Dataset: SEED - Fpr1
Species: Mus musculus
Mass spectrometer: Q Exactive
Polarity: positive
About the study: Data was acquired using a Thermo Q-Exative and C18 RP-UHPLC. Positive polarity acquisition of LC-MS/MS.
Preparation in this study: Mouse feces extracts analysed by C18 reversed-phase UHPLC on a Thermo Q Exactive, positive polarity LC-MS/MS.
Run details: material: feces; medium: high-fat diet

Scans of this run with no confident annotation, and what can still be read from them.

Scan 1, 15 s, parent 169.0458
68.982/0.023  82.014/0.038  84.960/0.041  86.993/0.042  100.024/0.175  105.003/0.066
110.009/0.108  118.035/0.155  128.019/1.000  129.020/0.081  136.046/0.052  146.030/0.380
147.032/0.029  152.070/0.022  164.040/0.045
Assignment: Probably not a sample metabolite as such: magnesium adduct ion, MgC5H9N2O3+. This scan alone may not settle the call.

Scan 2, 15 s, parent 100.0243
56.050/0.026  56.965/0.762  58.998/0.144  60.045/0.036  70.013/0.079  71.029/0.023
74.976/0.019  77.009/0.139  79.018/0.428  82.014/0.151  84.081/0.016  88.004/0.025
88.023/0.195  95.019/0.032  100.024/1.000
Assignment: Losses from the precursor: H2O to 82.014, CH2O to 70.013. Formula: undetermined. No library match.

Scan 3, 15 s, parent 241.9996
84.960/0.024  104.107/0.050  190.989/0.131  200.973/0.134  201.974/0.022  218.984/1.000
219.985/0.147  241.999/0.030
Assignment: Reads as inorganic or metal-containing ion.

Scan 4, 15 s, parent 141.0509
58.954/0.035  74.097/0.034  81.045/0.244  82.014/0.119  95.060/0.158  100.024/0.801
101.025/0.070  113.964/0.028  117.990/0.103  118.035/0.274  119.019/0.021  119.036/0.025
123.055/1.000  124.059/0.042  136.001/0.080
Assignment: Probably not a sample metabolite as such: magnesium adduct ion, MgC4H9N2O2+. This scan alone may not settle the call.

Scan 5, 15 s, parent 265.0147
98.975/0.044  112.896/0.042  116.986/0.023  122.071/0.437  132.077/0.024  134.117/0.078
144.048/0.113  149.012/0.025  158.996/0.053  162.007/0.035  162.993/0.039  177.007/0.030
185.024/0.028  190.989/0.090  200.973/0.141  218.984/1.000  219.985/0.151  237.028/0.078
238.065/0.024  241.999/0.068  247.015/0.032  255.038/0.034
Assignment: Reads as inorganic or metal-containing ion. This scan alone may not settle the call.

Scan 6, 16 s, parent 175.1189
60.056/0.413  60.081/0.053 [C3H10N+ (C3H5N3O2 lost)]  70.065/1.000 [C4H8N+ (C2H7N3O2 lost)]  72.081/0.062 [C4H10N+ (C2H5N3O2 lost)]  97.076/0.023  99.080/0.056
112.087/0.058 [C5H10N3+ (CH5NO2 lost)]  113.071/0.514 [C5H9N2O+ (CH6N2O lost)]  114.055/0.098 [C5H8NO2+ (CH7N3 lost)]  115.087/0.187 [C5H11N2O+ (CH4N2O lost)]  116.071/0.505 [C5H10NO2+ (piece *CCCC(N)C(=O)O)]  130.097/0.162 [C5H12N3O+ (CH3NO lost)]
130.123/0.022  141.066/0.023  157.108/0.030  158.092/0.138 [C6H12N3O2+ (NH3 lost)]  159.076/0.756  175.119/0.495 [precursor]
Assignment: [M+H]+ of C6H14N4O2, probably Arginine, NC(N)=NCCCC(N)C(=O)O.
Possible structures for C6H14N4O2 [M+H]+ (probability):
  Arginine, NC(N)=NCCCC(N)C(=O)O: 0.88
  other: 0.12

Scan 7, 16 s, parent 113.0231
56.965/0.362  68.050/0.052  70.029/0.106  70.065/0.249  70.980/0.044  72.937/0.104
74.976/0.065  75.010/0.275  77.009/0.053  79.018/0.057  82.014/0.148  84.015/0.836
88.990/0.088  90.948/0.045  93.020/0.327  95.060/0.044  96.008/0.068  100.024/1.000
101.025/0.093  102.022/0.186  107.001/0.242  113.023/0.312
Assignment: By mass alone: 79.018 C5H3O+. Formula: undetermined. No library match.

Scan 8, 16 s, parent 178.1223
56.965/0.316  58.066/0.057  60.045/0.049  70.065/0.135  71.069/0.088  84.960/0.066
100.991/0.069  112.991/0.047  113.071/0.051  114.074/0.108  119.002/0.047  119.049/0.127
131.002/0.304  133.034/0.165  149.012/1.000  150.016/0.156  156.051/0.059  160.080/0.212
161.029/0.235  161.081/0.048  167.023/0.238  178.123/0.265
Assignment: Best ion formula, uncertain: C11H16NO+. This scan alone may not settle the call. Some main peaks are unassigned, so the spectrum may be mixed.
